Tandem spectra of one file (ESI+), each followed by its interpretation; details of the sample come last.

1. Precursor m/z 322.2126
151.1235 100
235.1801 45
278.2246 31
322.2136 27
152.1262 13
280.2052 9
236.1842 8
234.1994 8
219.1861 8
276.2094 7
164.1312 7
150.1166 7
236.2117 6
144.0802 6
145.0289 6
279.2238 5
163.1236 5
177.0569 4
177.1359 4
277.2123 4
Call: Small ions: 151.1235 C9H15N2+, 144.0802 C10H10N+. It comes off at 2.8 min.

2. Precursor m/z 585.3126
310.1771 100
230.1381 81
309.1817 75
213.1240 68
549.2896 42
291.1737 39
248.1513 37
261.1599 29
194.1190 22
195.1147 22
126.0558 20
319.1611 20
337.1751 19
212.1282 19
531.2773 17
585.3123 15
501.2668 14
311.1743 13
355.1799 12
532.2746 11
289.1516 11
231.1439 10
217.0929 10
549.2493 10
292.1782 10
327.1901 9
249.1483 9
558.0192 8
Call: C27H45N4O10+; most likely C27H44N4O10 as [M+H]+. No structure assigned. It comes off at 2.9 min.
Structure candidates for C27H44N4O10 [M+H]+, most likely first: CC(C)CC(NCC(=O)C(O)C(O)C(O)CO)C(=O)N1CCCC1C(=O)N1CCCC1C(=O)N1CCCC1C(=O)O (in silico) (0.11); CCC(C)C(NCC(=O)C(O)C(O)C(O)CO)C(=O)N1CCCC1C(=O)N1CCCC1C(=O)N1CCCC1C(=O)O (in silico) (0.03); other (0.86)

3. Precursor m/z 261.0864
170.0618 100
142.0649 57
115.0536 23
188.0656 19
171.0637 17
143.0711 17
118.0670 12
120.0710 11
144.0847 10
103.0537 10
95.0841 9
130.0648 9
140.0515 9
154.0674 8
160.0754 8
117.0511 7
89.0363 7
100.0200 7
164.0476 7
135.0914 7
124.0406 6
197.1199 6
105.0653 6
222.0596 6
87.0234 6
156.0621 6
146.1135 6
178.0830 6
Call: Ion formula probably C13H13N2O4+. Much of the strong signal is not assigned to this ion. It comes off at 2.9 min.

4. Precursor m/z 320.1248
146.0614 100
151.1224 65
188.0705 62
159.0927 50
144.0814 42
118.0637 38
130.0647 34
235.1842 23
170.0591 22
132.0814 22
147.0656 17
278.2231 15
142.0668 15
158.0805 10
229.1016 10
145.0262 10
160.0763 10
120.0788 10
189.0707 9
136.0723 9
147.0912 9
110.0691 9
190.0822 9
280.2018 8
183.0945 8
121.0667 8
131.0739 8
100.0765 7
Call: The ion is C15H18N3O5+. It comes off at 3.0 min.

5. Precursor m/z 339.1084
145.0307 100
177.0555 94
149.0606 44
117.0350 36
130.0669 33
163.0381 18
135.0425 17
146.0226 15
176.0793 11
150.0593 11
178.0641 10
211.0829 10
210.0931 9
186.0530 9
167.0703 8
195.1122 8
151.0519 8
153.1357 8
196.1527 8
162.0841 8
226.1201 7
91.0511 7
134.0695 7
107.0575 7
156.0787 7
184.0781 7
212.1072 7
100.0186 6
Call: The ion is C16H19O8+. A better scan would help confirm this. Much of the strong signal is not assigned to this ion. It comes off at 3.0 min.

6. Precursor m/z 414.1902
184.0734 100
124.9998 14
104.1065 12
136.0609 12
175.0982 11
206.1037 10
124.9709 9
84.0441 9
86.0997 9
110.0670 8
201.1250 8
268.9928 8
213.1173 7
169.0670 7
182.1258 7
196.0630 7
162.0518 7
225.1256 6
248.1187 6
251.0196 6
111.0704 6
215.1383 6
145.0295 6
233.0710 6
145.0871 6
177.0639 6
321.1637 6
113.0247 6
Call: Small ions: 104.1065 C5H14NO+, 84.0441 C4H6NO+. It comes off at 3.0 min.

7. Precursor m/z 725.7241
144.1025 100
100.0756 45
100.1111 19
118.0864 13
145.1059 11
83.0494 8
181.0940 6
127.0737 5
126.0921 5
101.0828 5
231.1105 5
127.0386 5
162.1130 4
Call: Small ions: 144.1025 C7H14NO2+, 126.0921 C7H12NO+, 118.0864 C5H12NO2+, 83.0494 C5H7O+. It comes off at 3.0 min.

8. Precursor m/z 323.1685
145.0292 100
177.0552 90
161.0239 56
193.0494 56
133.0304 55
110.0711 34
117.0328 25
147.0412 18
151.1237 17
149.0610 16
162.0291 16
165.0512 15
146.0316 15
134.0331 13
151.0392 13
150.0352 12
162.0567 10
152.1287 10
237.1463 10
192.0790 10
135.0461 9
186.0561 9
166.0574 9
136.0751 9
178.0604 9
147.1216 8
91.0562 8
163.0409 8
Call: Small ions: 151.1237 C9H15N2+, 110.0711 C5H8N3+. It comes off at 3.0 min.

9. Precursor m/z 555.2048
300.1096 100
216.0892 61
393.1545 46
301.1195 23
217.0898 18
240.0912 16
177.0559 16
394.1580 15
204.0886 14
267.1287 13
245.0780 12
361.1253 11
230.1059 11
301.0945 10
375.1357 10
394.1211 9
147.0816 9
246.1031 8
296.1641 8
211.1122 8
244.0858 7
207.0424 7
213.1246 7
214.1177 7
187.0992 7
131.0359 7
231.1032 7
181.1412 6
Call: Ion formula probably C25H32N4NaO9+. This ion alone may not settle the call. It comes off at 3.1 min.

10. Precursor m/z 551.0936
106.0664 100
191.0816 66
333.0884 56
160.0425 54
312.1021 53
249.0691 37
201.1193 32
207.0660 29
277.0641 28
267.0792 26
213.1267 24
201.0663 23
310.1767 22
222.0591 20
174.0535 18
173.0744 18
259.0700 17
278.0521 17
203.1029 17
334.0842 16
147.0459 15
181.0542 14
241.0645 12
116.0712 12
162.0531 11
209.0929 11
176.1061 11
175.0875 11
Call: Small ions: 116.0712 C5H10NO2+. It comes off at 3.1 min.

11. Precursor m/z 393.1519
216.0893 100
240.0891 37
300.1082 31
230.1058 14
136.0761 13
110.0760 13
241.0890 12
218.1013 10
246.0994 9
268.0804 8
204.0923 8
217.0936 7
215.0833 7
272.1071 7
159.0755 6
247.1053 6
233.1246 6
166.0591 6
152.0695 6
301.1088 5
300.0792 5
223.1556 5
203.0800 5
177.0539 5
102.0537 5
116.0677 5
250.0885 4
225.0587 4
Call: Main product ions: 300.1082 C14H14N5O3+, 240.0891 C12H10N5O+, 136.0761 C8H10NO+. C16H21N6O6+; most likely C16H20N6O6 as [M+H]+. No structure assigned. It comes off at 3.1 min.
Structure candidates for C16H20N6O6 [M+H]+, most likely first: COC(=O)NC(C(=O)OC)C(O)Cc1c(C)nc2n(C)c3nc[nH]c3c(=O)n12 (0.54); other (0.46)

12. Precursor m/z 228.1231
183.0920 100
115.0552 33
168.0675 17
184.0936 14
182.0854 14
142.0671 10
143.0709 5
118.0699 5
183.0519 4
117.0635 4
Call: Ion formula probably C11H18NO4+. This spectrum alone may not be enough to confirm it. Much of the strong signal is not assigned to this ion. It comes off at 3.1 min.

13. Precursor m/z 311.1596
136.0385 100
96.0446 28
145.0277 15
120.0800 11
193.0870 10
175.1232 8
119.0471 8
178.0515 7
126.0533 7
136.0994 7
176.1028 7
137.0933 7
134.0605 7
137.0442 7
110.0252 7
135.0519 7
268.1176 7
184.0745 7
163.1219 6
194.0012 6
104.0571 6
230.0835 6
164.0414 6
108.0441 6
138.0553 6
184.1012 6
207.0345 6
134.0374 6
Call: Tentative formulas, best first: C15H23N2O5+ 0.40. Small ions: 138.0553 C7H8NO2+, 120.0800 C8H10N+, 96.0446 C5H6NO+. It comes off at 3.2 min.

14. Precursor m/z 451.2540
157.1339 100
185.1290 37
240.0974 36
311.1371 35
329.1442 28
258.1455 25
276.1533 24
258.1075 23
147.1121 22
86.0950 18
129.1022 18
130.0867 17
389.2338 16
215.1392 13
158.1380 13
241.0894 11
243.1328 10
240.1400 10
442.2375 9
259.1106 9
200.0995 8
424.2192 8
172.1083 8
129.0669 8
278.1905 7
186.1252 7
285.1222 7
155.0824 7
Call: Small ions: 157.1339 C8H17N2O+, 147.1121 C6H15N2O2+, 130.0867 C6H12NO2+. It comes off at 3.2 min.

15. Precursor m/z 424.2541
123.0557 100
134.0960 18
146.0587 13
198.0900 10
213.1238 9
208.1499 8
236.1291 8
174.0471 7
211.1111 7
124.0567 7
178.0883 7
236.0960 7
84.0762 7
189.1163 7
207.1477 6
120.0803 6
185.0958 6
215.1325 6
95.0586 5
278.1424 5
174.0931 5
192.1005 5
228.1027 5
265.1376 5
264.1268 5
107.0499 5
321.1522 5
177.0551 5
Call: Small ions: 134.0960 C9H12N+, 123.0557 C6H7N2O+, 120.0803 C8H10N+. It comes off at 3.2 min.

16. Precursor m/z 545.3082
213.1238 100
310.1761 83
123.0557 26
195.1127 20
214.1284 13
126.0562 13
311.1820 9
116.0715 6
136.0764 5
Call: C27H41N6O6+; most likely C27H40N6O6 as [M+H]+. No structure assigned. It comes off at 3.2 min.

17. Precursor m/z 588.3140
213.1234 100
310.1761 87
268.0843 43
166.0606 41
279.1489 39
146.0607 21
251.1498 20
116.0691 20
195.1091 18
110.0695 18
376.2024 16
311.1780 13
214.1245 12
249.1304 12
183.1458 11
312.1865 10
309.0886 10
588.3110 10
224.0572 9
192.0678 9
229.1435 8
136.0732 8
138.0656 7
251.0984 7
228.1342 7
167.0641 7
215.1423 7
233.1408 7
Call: Small ions: 138.0656 C6H8N3O+. It comes off at 3.2 min.

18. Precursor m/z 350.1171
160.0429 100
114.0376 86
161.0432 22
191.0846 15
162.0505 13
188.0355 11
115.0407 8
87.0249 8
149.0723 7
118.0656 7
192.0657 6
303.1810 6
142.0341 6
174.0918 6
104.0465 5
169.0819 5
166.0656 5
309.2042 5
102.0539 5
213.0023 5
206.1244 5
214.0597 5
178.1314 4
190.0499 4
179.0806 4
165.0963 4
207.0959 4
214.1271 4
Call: Tentatively Ampicillin, CC1(C)SC2C(NC(=O)C(N)c3ccccc3)C(=O)N2C1C(=O)O or a related isomer (C16H19N3O4S, [M+H]+). It comes off at 3.3 min.
Structure candidates for C16H19N3O4S [M+H]+, most likely first: Ampicillin, CC1(C)SC2C(NC(=O)C(N)c3ccccc3)C(=O)N2C1C(=O)O (0.56); other (0.44)

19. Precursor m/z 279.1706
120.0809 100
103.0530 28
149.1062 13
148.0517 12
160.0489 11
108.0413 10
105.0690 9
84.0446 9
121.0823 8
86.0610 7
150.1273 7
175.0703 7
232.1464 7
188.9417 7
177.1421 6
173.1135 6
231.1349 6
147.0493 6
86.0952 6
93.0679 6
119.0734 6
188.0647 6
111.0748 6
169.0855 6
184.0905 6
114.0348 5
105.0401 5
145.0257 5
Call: Tentatively Phenylalanylisoleucine, CCC(C)C(NC(=O)C(N)Cc1ccccc1)C(=O)O or a related isomer (C15H22N2O3, [M+H]+). It comes off at 3.3 min.

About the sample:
Species: Mus musculus
Instrument: maXis
Preparation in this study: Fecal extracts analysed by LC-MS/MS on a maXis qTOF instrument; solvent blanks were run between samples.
Method: maXis qTOF, LC-MS/MS
Material: feces
Time: 48 hours
Treatment: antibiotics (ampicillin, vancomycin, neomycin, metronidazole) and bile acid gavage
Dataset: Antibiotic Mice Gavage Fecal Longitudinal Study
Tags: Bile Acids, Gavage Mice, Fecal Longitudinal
